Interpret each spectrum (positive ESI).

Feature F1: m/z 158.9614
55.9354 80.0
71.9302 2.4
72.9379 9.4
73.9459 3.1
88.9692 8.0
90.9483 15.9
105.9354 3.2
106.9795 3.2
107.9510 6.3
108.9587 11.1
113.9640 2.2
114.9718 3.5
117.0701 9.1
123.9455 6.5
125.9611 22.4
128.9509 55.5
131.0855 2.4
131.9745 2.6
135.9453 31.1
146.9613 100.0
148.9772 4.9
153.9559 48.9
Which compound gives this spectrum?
Reads as inorganic or metal-containing ion. Estimated probability 0.80. Retention time: 16.5 min.

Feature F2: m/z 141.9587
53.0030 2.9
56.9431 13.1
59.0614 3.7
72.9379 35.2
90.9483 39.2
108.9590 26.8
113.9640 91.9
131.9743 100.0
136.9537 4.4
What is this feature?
Reads as inorganic or metal-containing ion. Estimated probability 0.80. Retention time: 16.6 min.

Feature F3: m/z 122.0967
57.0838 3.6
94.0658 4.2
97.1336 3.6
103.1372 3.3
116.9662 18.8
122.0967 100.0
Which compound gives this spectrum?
Tentative composition C8H12N+. A better scan would help confirm this. Retention time: 16.6 min.

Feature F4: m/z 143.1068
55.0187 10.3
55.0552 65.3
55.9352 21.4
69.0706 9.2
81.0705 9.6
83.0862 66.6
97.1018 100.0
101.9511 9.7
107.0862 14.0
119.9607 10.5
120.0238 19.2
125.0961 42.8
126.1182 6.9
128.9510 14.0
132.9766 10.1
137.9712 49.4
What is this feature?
Tentatively gamma-Octanolactone, CCCCC1CCC(=O)O1 (C8H14O2, [M+H]+). Class: Lactones. Estimated probability 0.51. Retention time: 16.6 min.
Assigned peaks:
  55.0187 C3H3O+
  55.0552 C4H7+
  69.0706 C5H9+
  81.0705 C6H9+
  83.0862 C6H11+
  97.1018 C7H13+
  107.0862 C8H11+
  125.0961 C8H13O+
Chance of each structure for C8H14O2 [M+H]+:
  gamma-Octanolactone, CCCCC1CCC(=O)O1: 0.51
  CCCC1CCCC(=O)O1: 0.17
  something else: 0.32

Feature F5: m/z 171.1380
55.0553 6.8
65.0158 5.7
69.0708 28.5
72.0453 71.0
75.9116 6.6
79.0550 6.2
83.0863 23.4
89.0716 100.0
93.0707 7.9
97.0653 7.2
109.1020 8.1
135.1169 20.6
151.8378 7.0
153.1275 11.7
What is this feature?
Ion C10H19O2+, likely [M+H]+ of C10H18O2; structure open. Retention time: 16.6 min.

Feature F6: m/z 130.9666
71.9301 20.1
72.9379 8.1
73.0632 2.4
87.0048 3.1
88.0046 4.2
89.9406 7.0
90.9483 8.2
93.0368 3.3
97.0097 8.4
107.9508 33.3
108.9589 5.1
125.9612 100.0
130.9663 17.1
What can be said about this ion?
Reads as inorganic or metal-containing ion. Estimated probability 0.80. Retention time: 16.7 min.

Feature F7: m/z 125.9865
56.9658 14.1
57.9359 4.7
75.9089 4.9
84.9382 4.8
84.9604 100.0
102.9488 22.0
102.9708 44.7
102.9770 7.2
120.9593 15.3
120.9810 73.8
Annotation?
Reads as inorganic or metal-containing ion. Estimated probability 0.80. Retention time: 16.7 min.

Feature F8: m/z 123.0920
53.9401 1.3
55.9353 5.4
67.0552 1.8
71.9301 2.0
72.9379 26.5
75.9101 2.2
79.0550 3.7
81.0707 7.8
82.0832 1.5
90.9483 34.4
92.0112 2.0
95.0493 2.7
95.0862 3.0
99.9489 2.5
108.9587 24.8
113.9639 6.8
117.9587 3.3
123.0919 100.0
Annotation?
Tentative composition C7H11N2+. The call may need more than this one scan. Retention time: 16.8 min.

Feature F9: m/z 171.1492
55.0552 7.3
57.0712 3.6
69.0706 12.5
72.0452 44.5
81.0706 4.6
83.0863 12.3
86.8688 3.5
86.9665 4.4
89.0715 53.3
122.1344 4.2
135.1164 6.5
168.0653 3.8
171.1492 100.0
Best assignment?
Tentatively 3-Cyclohexyl-1,1-dimethylurea, CN(C)C(=O)NC1CCCCC1 (C9H18N2O, [M+H]+). Estimated probability 0.60. Retention time: 16.8 min.
Assigned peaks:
  55.0552 C4H7+
  69.0706 C5H9+
  72.0452 C3H6NO+
  81.0706 C6H9+
  83.0863 C6H11+
  89.0715 C3H9N2O+
  171.1492 C9H19N2O+ precursor
Chance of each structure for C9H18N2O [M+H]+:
  3-Cyclohexyl-1,1-dimethylurea, CN(C)C(=O)NC1CCCCC1: 0.60
  something else: 0.40

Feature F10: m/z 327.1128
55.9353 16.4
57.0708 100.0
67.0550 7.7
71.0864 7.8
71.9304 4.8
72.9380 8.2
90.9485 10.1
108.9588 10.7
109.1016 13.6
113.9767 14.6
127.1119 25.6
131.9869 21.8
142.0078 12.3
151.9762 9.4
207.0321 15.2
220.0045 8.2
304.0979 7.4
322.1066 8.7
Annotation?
Low-mass fragments fit 127.1119 C8H15O+, 109.1016 C8H13+. Retention time: 16.9 min.

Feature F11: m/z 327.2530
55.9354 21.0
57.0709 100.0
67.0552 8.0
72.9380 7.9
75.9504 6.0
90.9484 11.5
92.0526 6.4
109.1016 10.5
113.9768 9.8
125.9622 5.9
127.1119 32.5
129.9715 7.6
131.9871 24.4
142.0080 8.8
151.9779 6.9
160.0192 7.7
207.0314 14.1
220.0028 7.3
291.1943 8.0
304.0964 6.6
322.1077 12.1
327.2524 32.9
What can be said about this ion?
Tentative composition C19H35O4+. Retention time: 16.9 min.
Assigned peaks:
  57.0709 C4H9+
  67.0552 C5H7+
  109.1016 C8H13+
  127.1119 C8H15O+
  327.2524 C19H35O4+ precursor

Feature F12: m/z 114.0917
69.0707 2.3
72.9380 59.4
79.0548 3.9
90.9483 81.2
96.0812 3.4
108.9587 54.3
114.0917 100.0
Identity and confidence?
Tentative composition C6H12NO+. Much of the strong signal is not assigned to this ion. Retention time: 16.9 min.

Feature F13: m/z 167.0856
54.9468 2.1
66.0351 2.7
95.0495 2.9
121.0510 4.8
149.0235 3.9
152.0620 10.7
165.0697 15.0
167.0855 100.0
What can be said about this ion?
Tentatively Diphenylmethanol, OC(c1ccccc1)c1ccccc1 (C13H12O, [M+H-H2O]+). Retention time: 17.0 min.

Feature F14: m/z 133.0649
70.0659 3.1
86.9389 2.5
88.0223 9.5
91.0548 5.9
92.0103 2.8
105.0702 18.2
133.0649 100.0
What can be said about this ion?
Neutral losses: CO to 105.0702, C2H2O to 91.0548. Low-mass fragments fit 105.0702 C8H9+, 91.0548 C7H7+, 70.0659 C4H8N+. Often a marker: 91.0548 (benzyl or tropylium), 70.0659 (proline immonium); isomers are possible. Retention time: 17.0 min.

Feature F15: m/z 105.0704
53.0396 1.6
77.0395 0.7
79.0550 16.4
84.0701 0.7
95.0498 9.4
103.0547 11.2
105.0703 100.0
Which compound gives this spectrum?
Low-mass fragments fit 103.0547 C8H7+, 79.0550 C6H7+. Retention time: 17.0 min.

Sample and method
MS platform: Q Exactive
Sample: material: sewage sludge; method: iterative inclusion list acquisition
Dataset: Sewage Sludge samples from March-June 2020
